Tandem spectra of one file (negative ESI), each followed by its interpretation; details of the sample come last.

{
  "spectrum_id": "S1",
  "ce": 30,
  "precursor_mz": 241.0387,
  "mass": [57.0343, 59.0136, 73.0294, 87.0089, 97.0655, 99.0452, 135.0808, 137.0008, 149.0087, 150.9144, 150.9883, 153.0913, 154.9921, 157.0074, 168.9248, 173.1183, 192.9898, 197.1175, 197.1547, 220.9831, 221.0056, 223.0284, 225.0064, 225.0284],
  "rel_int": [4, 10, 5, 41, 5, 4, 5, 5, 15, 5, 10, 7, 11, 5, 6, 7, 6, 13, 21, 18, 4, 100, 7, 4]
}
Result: Candidate ion formulas, none certain: C8H9N4O3S- (score 0.49, explains 59%); C7H13O7S- (score 0.18, explains 49%). Mass differences fit H2O to 223.0284. The spectrum may be mixed. Retention 80 s.

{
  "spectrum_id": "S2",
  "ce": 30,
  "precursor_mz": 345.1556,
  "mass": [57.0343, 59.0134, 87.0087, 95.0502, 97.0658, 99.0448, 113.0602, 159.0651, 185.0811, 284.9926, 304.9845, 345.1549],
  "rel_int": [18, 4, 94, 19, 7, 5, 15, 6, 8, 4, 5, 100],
  "annotation": ["C3H5O-", "C2H3O2-", "C3H3O3-", "C6H7O-", "C6H9O-", "C5H7O2-", "C6H9O2-", "C7H11O4-", "C9H13O4-", "", "", "C16H25O8- precursor"]
}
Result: Ion formula probably C16H25O8-. The call may need more than this one scan. Confidence 0.67. Retention 81 s.

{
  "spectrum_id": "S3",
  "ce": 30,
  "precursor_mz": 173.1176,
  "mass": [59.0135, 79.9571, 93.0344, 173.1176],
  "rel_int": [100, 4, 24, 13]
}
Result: Candidate ion formulas, none certain: C9H17O3- (score 0.89, explains 67%). If C9H17O3-: main product ions: 93.0344 C6H5O-, 59.0135 C2H3O2-. Retention 81 s.

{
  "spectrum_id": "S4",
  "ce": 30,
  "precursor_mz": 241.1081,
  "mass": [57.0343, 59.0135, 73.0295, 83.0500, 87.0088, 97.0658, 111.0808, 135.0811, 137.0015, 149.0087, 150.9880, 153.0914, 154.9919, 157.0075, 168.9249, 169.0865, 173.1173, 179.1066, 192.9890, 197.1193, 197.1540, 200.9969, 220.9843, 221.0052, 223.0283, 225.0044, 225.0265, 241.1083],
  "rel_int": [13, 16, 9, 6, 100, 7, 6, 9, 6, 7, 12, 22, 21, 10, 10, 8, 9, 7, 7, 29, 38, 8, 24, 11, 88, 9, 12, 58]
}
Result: Ion formula probably C12H17O5-. Another ion of the same compound would help confirm this. The spectrum may be mixed. Retention 81 s.

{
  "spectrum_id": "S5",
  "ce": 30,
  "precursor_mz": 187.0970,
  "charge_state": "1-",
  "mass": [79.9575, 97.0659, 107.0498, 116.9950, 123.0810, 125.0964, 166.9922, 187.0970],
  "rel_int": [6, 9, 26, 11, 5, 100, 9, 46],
  "annotation": ["", "C6H9O-", "C7H7O-", "", "C8H11O-", "C8H13O-", "", "C9H15O4- precursor"]
}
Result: Likely Azelaic acid, O=C(O)CCCCCCCC(=O)O (C9H16O4, [M-H]-). Likely class: Fatty Acyls. Confidence 0.87. The spectrum may be mixed. Retention 81 s.
Possible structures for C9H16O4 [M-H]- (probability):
- Azelaic acid, O=C(O)CCCCCCCC(=O)O: 87%
- not listed: 13%

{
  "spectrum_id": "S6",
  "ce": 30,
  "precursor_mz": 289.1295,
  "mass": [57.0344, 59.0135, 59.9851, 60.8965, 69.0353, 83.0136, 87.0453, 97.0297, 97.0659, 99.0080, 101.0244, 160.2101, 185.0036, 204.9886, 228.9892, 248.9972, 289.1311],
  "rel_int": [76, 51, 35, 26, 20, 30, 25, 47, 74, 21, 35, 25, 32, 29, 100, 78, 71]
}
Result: Unknown. Retention 82 s.

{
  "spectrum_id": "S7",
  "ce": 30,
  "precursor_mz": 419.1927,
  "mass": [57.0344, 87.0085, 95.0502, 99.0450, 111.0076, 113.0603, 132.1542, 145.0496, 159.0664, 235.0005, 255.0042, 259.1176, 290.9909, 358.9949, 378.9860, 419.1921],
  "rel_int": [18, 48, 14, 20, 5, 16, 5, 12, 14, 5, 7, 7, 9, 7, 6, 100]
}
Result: Candidate ion formulas, none certain: C19H31O10- (score 0.64, explains 70%); C20H27N4O6- (score 0.25, explains 75%). If C19H31O10-: main product ions: 259.1176 C12H19O6-, 159.0664 C7H11O4-, 145.0496 C6H9O4-, 113.0603 C6H9O2-, 111.0076 C5H3O3-, 99.0450 C5H7O2-, 95.0502 C6H7O-, 87.0085 C3H3O3-, 57.0344 C3H5O-. Retention 82 s.

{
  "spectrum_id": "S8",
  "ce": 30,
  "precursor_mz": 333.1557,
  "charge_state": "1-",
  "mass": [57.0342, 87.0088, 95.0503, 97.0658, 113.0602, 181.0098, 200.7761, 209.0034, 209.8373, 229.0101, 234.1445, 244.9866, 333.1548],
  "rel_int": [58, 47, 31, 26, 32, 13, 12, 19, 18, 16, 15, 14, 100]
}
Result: Candidate ion formulas, none certain: C15H25O8- (score 0.69, explains 60%). If C15H25O8-: assigned ions: 113.0602 C6H9O2-, 97.0658 C6H9O-, 95.0503 C6H7O-, 87.0088 C3H3O3-, 57.0342 C3H5O-. The spectrum may be mixed. Retention 82 s.

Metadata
Mass spectrometer: Thermo Q Exactive HF hybrid Orbitrap
Run type: pooled QC
Sample: chromatography: HILIC; XBridge BEH Amide (100 x 2.1mm,2.5um); material: HEK cells
Study: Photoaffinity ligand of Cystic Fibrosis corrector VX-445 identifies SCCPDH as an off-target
